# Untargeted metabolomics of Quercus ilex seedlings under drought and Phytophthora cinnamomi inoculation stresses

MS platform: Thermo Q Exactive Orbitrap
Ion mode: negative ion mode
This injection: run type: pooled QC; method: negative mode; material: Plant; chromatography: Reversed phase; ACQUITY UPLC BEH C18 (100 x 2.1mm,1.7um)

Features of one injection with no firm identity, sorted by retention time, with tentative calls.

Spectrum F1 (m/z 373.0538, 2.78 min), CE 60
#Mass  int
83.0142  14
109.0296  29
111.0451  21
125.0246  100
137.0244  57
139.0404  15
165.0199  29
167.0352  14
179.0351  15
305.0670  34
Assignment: [M-H+HCOONa]- of C15H14O7, probably Epigallocatechin, Oc1cc(O)c2c(c1)OC(c1cc(O)c(O)c(O)c1)C(O)C2. This ion alone may not settle the call. Estimated probability 0.75.
Peaks: 305.0670 C15H13O7- | 179.0351 C9H7O4- from *C1Oc2cc(O)cc(O)c2CC1O | 167.0352 C8H7O4- | 165.0199 C8H5O4- | 139.0404 C7H7O3- | 137.0244 C7H5O3- | 125.0246 C6H5O3- from *c1cc(O)c(O)c(O)c1 | 111.0451 C6H7O2- | 109.0296 C6H5O2- | 83.0142 C4H3O2-

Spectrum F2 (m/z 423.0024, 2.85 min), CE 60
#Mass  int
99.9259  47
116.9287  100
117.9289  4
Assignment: Reads as inorganic or metal-containing ion. Estimated probability 0.80.

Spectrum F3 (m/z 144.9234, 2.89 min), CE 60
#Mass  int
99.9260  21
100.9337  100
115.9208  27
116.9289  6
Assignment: Reads as inorganic or metal-containing ion. Estimated probability 0.80.

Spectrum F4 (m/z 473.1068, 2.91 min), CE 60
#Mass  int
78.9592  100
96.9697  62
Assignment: Best ion formula, uncertain: C16H26O14P-. A better scan would help confirm this. Estimated probability 0.82.
Peaks: 96.9697 H2O4P- | 78.9592 O3P-

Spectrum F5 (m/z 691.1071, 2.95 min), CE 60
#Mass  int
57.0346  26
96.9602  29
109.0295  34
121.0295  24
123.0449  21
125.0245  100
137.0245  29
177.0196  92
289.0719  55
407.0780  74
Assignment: Low-mass fragments fit 125.0245 C6H5O3-, 123.0449 C7H7O2-, 109.0295 C6H5O2-, 57.0346 C3H5O-.

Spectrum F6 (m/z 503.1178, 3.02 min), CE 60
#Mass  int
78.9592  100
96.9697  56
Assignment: Candidate ion formulas, none certain: C17H28O15P- 0.50; C18H24N4O11P- 0.16.

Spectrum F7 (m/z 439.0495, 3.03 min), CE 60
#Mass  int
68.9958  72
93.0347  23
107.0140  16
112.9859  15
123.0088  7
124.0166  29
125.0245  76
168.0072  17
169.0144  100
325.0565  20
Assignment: Best ion formula, uncertain: C16H14F3O11-. Estimated probability 0.66.
Peaks: 325.0565 C14H13O9- | 169.0144 C7H5O5- | 125.0245 C6H5O3- | 124.0166 C6H4O3-• | 112.9859 C2F3O2- | 93.0347 C6H5O- | 68.9958 CF3-

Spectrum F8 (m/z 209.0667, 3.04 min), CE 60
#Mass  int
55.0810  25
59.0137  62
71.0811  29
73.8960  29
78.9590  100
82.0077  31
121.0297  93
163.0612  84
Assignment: The ion is C7H13O7-.

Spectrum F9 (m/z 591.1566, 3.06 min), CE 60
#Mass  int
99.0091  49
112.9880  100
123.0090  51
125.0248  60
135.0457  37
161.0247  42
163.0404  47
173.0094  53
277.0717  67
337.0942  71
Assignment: Best ion formula, uncertain: C24H31O17-. Estimated probability 0.78.
Peaks: 277.0717 C14H13O6- | 173.0094 C6H5O6- | 163.0404 C9H7O3- | 161.0247 C9H5O3- | 135.0457 C8H7O2- | 125.0248 C6H5O3- | 112.9880 C4HO4- | 99.0091 C4H3O3-

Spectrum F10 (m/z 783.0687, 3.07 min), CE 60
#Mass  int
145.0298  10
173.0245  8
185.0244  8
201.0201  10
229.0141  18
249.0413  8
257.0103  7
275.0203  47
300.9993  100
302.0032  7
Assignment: Tentatively O=C1OC2C(O)OC3COC(=O)c4cc(O)c(O)c(O)c4-c4c(cc(O)c(O)c4O)C(=O)OC3C2OC(=O)c2cc(O)c(O)c(O)c2-c2cc1c(O)c(O)c2O or a related isomer (C34H24O22, [M-H]-). Estimated probability 0.52.
Possible structures for C34H24O22 [M-H]- (probability): Pedunculagin, O=C1OCC2OC(O)C3OC(=O)c4cc(O)c(O)c(O)c4-c4c(cc(O)c(O)c4O)C(=O)OC3C2OC(=O)c2cc(O)c(O)c(O)c2-c2c1cc(O)c(O)c2O, p=35% | O=C1OCC2OC(O)C3OC(=O)c4cc(O)c(O)c(O)c4-c4c(cc(O)c(O)c4O)C(=O)OC2C3OC(=O)c2cc(O)c(O)c(O)c2-c2c1cc(O)c(O)c2O, p=5% | O=C1OC2C(O)OC3COC(=O)c4cc(O)c(O)c(O)c4-c4c(cc(O)c(O)c4O)C(=O)OC3C2OC(=O)c2cc(O)c(O)c(O)c2-c2cc1c(O)c(O)c2O, p=4% | O=C1OCC2OC3OC(=O)c4cc(O)c(O)c(O)c4-c4c(cc(O)c(O)c4O)C(=O)OC(C3O)C2OC(=O)c2cc(O)c(O)c(O)c2-c2c1cc(O)c(O)c2O, p=3% | other, p=53%
Peaks: 275.0203 C13H7O7- | 249.0413 C12H9O6- | 145.0298 C9H5O2-

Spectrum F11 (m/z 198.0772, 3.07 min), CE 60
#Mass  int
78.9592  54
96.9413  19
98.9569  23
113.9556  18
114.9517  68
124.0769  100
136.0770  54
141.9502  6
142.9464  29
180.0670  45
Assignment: Likely formula C9H13NO4 ([M-H]-, ion C9H12NO4-). Much of the strong signal is not assigned to this ion.

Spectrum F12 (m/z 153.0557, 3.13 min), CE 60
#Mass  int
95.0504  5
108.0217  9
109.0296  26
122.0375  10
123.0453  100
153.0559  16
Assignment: Tentatively Hydroxytyrosol, OCCc1ccc(O)c(O)c1 (C8H10O3, [M-H]-). Class: Phenols. Estimated probability 0.68.
Possible structures for C8H10O3 [M-H]- (probability): Hydroxytyrosol, OCCc1ccc(O)c(O)c1, p=68% | 5-hydroxy-2-oxabicyclo[3.3.1]non-7-en-6-one, O=C1C=CC2CC1(O)CCO2, p=6% | 4-hydroxy-4-(2-hydroxyethyl)cyclohexa-2,5-dien-1-one, O=C1C=CC(O)(CCO)C=C1, p=4% | other, p=22%
Peaks: 153.0559 precursor | 123.0453 C7H7O2- | 109.0296 C6H5O2- | 95.0504 C6H7O-

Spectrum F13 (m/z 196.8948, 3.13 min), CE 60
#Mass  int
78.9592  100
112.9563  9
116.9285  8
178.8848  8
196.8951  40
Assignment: Reads as inorganic or metal-containing ion. Estimated probability 0.80.

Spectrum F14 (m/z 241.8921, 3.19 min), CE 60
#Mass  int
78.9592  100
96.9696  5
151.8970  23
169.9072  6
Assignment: Reads as inorganic or metal-containing ion. Estimated probability 0.80.

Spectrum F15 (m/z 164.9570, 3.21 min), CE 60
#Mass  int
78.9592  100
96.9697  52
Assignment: Tentatively dihydroxymethyl dihydrogen phosphate, O=P(O)(O)OC(O)O or a related isomer (CH5O6P, [M+Na-2H]-). This ion alone may not settle the call. Estimated probability 0.51.
Peaks: 96.9697 H2O4P- | 78.9592 O3P-

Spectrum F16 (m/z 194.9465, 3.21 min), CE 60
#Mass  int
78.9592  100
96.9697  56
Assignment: Reads as inorganic or metal-containing ion. Estimated probability 0.80.

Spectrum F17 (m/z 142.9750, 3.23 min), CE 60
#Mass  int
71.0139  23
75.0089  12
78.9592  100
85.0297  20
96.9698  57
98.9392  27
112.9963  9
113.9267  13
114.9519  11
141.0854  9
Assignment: Best ion formula, uncertain: CH4O6P-. Estimated probability 0.87.
Peaks: 96.9698 H2O4P- | 78.9592 O3P-

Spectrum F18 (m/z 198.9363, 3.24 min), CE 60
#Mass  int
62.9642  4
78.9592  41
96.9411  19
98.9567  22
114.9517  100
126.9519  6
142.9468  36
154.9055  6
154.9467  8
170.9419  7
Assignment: Reads as inorganic or metal-containing ion. Estimated probability 0.80.

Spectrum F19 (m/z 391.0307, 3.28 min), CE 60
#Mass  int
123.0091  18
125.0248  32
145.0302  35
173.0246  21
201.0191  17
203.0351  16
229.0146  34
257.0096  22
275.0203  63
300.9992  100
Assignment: Reads as multiply charged ion. This ion alone may not settle the call. Estimated probability 0.90.

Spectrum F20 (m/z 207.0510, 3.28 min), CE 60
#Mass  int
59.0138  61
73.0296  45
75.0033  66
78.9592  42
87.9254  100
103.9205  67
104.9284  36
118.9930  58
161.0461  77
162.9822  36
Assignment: The ion is C7H11O7-. Much of the strong signal is not assigned to this ion.

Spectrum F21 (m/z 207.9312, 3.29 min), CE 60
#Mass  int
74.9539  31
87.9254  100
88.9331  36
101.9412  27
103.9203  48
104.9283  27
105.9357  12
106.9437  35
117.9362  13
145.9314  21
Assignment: Reads as inorganic or metal-containing ion. Estimated probability 0.80.

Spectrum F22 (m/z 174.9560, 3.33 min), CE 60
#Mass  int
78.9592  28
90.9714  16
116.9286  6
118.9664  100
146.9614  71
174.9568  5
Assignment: Reads as inorganic or metal-containing ion. Estimated probability 0.80.

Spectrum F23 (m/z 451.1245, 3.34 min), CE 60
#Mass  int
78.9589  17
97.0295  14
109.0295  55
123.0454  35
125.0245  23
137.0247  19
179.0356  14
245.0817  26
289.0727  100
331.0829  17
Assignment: Tentatively Catechin 7-O-glucopyranoside, OCC1OC(Oc2cc(O)c3c(c2)OC(c2ccc(O)c(O)c2)C(O)C3)C(O)C(O)C1O or a related isomer (C21H24O11, [M-H]-). Class: Flavonoids. Estimated probability 0.52.
Possible structures for C21H24O11 [M-H]- (probability): Catechin 7-O-glucopyranoside, OCC1OC(Oc2cc(O)c3c(c2)OC(c2ccc(O)c(O)c2)C(O)C3)C(O)C(O)C1O, p=38% | Catechin-5-O-glucoside, OCC1OC(Oc2cc(O)cc3c2CC(O)C(c2ccc(O)c(O)c2)O3)C(O)C(O)C1O, p=14% | other, p=48%
Peaks: 331.0829 C17H15O7- | 289.0727 C15H13O6- | 245.0817 C14H13O4- | 179.0356 C9H7O4- | 137.0247 C7H5O3- | 125.0245 C6H5O3- | 123.0454 C7H7O2- | 109.0295 C6H5O2- | 97.0295 C5H5O2-

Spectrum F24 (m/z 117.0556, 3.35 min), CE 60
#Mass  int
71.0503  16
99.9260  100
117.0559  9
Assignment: The ion is C5H9O3-. A better scan would help confirm this. The spectrum may be mixed.

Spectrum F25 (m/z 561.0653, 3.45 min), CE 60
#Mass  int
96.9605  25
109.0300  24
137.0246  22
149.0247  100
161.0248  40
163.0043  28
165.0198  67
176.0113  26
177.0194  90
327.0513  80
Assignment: Candidate ion formulas, none certain: C21H22O16P- 0.63. The first would be C21H23O16P as [M-H]-. If C21H22O16P-: fragment formulas: 327.0513 C17H11O7-, 177.0194 C9H5O4-, 165.0198 C8H5O4-, 161.0248 C9H5O3-, 149.0247 C8H5O3-, 137.0246 C7H5O3-, 109.0300 C6H5O2-.

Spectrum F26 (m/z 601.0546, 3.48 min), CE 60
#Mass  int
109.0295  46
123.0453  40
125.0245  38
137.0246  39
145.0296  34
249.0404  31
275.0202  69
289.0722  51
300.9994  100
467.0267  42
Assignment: Low-mass fragments fit 125.0245 C6H5O3-, 123.0453 C7H7O2-, 109.0295 C6H5O2-.

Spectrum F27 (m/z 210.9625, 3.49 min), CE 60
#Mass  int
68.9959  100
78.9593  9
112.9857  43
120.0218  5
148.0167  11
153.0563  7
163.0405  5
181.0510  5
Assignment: Reads as inorganic or metal-containing ion. Estimated probability 0.80.

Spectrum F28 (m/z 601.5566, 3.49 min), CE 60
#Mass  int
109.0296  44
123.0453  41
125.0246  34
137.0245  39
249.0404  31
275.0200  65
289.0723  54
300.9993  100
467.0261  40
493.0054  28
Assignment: Low-mass fragments fit 125.0246 C6H5O3-, 123.0453 C7H7O2-, 109.0296 C6H5O2-.

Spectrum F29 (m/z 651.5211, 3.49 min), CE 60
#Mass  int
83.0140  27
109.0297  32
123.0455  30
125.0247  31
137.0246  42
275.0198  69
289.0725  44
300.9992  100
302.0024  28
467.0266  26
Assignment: Low-mass fragments fit 125.0247 C6H5O3-, 123.0455 C7H7O2-, 109.0297 C6H5O2-, 83.0140 C4H3O2-. The spectrum may be mixed.

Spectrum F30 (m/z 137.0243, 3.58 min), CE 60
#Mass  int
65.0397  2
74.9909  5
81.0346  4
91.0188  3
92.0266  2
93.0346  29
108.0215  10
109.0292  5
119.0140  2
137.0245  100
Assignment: The ion is C7H5O3-. A better scan would help confirm this. Estimated probability 0.98.
Peaks: 137.0245 precursor | 109.0292 C6H5O2- | 108.0215 C6H4O2-• | 93.0346 C6H5O- | 81.0346 C5H5O- | 65.0397 C5H5-
